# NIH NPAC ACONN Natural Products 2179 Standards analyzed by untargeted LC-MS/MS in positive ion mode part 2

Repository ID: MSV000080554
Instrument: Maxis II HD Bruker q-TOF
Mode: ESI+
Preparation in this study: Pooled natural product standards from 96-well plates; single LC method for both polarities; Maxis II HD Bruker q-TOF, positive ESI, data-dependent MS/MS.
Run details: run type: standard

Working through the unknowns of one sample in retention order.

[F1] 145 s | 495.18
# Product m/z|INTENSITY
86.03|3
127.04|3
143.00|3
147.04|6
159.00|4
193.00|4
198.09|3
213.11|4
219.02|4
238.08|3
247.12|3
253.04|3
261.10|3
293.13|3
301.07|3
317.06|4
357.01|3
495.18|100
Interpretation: Tentatively CC(C)=CCc1cc(OC2OC(COC3OCC(O)(CO)C3O)C(O)C(O)C2O)ccc1O or a related isomer (C22H32O11, [M+Na]+). This ion alone may not settle the call.

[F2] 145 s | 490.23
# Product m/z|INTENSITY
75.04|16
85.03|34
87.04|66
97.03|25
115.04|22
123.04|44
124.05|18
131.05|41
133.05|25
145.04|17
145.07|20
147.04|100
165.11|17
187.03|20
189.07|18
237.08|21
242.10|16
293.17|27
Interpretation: Tentative composition C22H36NO11+.

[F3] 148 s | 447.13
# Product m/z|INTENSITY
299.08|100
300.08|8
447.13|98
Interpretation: Likely C=C(C(=O)OCC1OC(OC(=O)C=Cc2ccccc2)C(O)C(O)C1O)C(O)CO or a close isomer (C20H24O10, [M+Na]+).
Candidates for C20H24O10 [M+Na]+, with the chance of each: C=C(C(=O)OCC1OC(OC(=O)C=Cc2ccccc2)C(O)C(O)C1O)C(O)CO: 83%; not listed: 17%

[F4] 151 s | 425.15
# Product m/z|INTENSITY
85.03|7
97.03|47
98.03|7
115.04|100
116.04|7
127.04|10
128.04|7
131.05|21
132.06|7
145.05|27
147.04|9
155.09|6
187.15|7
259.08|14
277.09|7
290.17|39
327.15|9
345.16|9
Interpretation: Tentatively C=C(C(=O)OCC1OC(OC(=O)C=Cc2ccccc2)C(O)C(O)C1O)C(O)CO or a related isomer (C20H24O10, [M+H]+). Class: Saccharolipids.
Candidates for C20H24O10 [M+H]+, with the chance of each: C=C(C(=O)OCC1OC(OC(=O)C=Cc2ccccc2)C(O)C(O)C1O)C(O)CO: 60%; not listed: 40%

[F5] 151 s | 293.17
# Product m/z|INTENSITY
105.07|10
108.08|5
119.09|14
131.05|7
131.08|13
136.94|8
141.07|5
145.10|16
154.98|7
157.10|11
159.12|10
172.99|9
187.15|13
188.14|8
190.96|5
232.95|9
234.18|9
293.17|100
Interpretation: Tentative composition C17H25O4+.

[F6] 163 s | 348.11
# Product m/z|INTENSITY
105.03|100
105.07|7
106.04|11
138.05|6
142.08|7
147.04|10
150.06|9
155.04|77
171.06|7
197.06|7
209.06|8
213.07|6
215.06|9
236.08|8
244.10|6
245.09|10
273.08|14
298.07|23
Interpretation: C17H18NO7+; most likely C17H17NO7 as [M+H]+. No structure assigned.
Candidates for C17H17NO7 [M+H]+, with the chance of each: Pseurotin H, COC1(C(=O)c2ccccc2)NC(=O)C2(OC(CO)=C(C)C2=O)C1O: 31%; not listed: 69%

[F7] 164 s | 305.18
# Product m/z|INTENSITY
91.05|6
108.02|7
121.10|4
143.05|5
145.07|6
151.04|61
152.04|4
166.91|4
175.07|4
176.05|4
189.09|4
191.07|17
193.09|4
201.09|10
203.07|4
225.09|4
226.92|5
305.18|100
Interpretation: C18H25O4+; most likely C18H24O4 as [M+H]+. No structure assigned.
Candidates for C18H24O4 [M+H]+, with the chance of each: COc1cc2c(cc1O)C1(C)CCC(O)C(C)(C)C1CC2=O: 21%; not listed: 79%

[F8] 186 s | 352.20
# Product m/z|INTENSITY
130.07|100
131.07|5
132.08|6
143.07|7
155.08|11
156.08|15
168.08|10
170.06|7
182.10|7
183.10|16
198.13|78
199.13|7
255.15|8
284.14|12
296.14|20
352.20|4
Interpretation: Tentatively Deoxybrevianamide E, C=CC(C)(C)c1[nH]c2ccccc2c1CC1NC(=O)C2CCCN2C1=O or a related isomer (C21H25N3O2, [M+H]+). Class: Carboxylic acids and derivatives.
Candidates for C21H25N3O2 [M+H]+, with the chance of each: Deoxybrevianamide E, C=CC(C)(C)c1[nH]c2ccccc2c1CC1NC(=O)C2CCCN2C1=O: 23%; Tryprostatin B, CC(C)=CCc1[nH]c2ccccc2c1CC1N=C(O)C2CCCN2C1=O: 17%; N-prenyl-cyclo-tryptophyl-proline, CC(C)=CCn1cc(CC2NC(=O)C3CCCN3C2=O)c2ccccc21: 10%; not listed: 50%

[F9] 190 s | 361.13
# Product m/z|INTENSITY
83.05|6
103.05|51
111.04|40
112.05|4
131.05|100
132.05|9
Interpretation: Tentative composition C19H21O7+.

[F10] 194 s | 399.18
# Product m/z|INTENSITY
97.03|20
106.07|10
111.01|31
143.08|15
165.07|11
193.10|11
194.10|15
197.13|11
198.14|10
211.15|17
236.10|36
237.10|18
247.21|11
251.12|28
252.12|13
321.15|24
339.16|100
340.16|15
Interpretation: Tentative composition C21H28NaO6+.
Candidates for C21H28O6 [M+Na]+, with the chance of each: CC(=O)OC1CC(C)Cc2ccc(C)c(C=CC(O)CC(O)CC(=O)O)c21: 14%; not listed: 86%

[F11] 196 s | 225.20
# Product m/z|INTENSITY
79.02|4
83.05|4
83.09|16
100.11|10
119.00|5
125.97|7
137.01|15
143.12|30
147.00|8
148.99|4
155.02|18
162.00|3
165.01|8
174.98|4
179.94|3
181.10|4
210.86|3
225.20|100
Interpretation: Likely Dicyclohexylurea, O=C(NC1CCCCC1)NC1CCCCC1 (C13H24N2O, [M+H]+).

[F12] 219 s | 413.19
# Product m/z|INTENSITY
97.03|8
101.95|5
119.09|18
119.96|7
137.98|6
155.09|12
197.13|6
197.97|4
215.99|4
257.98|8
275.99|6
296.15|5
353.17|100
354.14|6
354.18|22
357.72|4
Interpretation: C22H30NaO6+; most likely C22H30O6 as [M+Na]+. No structure assigned.
Candidates for C22H30O6 [M+Na]+, with the chance of each: COC(=O)CC(O)CC(O)C=Cc1c(C)ccc2c1C(OC(C)=O)CC(C)C2: 21%; not listed: 79%

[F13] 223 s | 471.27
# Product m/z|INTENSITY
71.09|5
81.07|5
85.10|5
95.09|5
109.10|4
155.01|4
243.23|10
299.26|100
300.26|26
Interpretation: Probably LPG 15:0, C21H43O9P, as [M+H]+.
